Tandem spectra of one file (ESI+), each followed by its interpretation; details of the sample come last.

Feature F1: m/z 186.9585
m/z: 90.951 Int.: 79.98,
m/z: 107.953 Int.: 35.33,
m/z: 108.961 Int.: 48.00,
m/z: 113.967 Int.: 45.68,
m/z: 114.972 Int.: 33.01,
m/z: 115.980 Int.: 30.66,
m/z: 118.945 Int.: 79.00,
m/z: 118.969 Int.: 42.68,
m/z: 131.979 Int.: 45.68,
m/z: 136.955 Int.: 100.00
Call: Likely inorganic or metal-containing ion. Confidence 0.80. tR 0.2 min.

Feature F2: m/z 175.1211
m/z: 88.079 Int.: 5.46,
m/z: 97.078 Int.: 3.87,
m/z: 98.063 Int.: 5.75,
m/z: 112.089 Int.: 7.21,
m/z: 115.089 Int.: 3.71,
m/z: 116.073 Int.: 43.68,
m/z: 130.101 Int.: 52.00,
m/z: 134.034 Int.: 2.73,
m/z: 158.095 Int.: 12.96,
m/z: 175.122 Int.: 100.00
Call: Precursor loses NH3 to 158.095, CH3NO to 130.101. tR 0.3 min.

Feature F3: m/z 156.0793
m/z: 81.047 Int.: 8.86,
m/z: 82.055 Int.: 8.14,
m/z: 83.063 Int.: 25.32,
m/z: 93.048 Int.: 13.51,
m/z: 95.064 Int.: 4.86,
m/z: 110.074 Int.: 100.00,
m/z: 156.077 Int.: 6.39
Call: Tentative formulas, best first: C4H15NO3P+ (41% of fragment height). Precursor loses CH2O2 to 110.074. tR 0.3 min.

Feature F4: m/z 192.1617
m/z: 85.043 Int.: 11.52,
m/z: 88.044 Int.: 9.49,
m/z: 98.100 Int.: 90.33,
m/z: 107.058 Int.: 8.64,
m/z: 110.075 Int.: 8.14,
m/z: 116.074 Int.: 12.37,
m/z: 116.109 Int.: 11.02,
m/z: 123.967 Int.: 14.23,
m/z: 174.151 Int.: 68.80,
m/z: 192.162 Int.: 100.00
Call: Precursor loses H2O to 174.151. tR 0.3 min.

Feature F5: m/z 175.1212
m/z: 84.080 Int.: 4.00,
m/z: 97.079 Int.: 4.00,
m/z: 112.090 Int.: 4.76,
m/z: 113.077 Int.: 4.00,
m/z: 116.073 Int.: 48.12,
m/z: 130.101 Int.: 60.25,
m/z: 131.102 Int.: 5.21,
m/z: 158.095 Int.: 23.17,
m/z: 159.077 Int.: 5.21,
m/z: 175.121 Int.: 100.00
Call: Precursor loses NH3 to 158.095, CH3NO to 130.101. tR 0.3 min.

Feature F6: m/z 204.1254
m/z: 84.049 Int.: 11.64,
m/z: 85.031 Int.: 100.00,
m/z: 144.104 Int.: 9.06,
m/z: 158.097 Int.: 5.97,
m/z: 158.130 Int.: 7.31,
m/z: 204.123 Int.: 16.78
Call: No confident match or formula. tR 0.3 min.

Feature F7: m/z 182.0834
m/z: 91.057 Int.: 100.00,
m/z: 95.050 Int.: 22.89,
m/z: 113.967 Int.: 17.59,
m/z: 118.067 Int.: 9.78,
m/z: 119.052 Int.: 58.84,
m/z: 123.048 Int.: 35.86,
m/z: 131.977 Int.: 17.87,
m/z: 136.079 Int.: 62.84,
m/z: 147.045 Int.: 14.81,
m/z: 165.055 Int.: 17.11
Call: Tentative formulas, best first: C6H16NO3S+ (58% of fragment height). Top candidate: [M+H]+ of C6H15NO3S. Assuming C6H16NO3S+: main product ions: 136.079 C5H14NOS+, 123.048 C4H11O2S+, 119.052 C5H11OS+, 95.050 C6H7O+, 91.057 C4H11S+. Precursor loses H2O + NH3 to 147.045, CH2O2 to 136.079. tR 0.3 min.

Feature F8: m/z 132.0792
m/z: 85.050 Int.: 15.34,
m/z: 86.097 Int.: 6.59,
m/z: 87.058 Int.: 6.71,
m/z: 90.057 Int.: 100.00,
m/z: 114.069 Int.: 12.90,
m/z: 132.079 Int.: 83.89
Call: Precursor loses H2O to 114.069. tR 0.3 min.

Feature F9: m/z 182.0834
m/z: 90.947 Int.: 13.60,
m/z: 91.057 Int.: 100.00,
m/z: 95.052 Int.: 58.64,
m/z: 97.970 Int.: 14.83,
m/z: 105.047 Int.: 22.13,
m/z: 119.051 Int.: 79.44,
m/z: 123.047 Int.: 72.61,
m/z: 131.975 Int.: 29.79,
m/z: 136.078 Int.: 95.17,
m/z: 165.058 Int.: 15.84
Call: Tentative formulas, best first: C6H16NO3S+ (54% of fragment height). Top candidate: [M+H]+ of C6H15NO3S. Assuming C6H16NO3S+: main product ions: 165.058 C6H13O3S+, 136.078 C5H14NOS+, 123.047 C4H11O2S+, 119.051 C5H11OS+, 91.057 C4H11S+. Precursor loses NH3 to 165.058, CH2O2 to 136.078. tR 0.4 min.

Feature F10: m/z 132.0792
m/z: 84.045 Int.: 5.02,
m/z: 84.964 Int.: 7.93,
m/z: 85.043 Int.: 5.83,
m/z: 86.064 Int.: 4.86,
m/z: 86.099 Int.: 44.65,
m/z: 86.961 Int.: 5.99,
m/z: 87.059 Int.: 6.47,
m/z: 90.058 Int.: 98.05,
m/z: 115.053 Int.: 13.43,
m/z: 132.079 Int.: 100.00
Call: Precursor loses NH3 to 115.053. tR 0.4 min.

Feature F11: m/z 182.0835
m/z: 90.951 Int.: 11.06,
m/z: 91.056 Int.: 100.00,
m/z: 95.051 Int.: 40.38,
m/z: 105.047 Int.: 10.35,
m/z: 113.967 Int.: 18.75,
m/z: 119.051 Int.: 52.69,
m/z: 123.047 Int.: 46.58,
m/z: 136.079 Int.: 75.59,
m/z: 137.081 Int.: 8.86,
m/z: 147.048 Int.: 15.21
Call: Tentative formulas, best first: C6H16NO3S+ (49% of fragment height). Precursor loses H2O + NH3 to 147.048, CH2O2 to 136.079. tR 0.4 min.

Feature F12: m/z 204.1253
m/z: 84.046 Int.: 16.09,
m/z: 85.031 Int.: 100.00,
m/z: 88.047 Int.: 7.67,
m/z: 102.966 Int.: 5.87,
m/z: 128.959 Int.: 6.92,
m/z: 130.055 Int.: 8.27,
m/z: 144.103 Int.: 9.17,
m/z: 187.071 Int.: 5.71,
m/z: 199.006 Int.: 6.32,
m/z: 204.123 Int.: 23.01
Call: No annotation. tR 0.4 min.

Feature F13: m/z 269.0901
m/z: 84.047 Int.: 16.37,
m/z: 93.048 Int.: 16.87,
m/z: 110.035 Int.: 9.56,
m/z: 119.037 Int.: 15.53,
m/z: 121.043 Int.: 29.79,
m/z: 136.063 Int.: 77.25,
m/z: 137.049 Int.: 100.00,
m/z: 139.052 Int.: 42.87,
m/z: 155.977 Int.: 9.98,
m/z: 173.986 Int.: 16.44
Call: Ion formula probably C10H13N4O5+. A better scan would help confirm this. Much of the strong signal is not assigned to this ion. tR 0.4 min.

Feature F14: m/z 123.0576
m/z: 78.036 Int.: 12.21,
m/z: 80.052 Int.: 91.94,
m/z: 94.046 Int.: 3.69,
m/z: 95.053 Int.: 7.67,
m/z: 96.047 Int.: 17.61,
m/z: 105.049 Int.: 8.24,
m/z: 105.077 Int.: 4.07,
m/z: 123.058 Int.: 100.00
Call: Precursor loses HCN to 96.047, HNCO to 80.052, CH3NO to 78.036. tR 0.5 min.

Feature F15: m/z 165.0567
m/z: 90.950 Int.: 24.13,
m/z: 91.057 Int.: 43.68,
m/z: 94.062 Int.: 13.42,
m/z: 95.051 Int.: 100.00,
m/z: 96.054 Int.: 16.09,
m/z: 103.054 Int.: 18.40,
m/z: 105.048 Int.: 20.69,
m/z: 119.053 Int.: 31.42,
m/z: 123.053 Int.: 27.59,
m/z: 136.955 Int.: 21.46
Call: Precursor loses C2H2O3 to 91.057. tR 0.5 min.

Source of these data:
MS platform: maXis
Preparation in this study: Tissue homogenized with a bead in 50% methanol (aqueous), then 3:1 dichloromethane:methanol (organic). Kinetex C8 column, water/acetonitrile with 0.1% formic acid, maXis Impact HD QTOF, positive mode, data-dependent MS/MS.
Run type: pooled QC
Data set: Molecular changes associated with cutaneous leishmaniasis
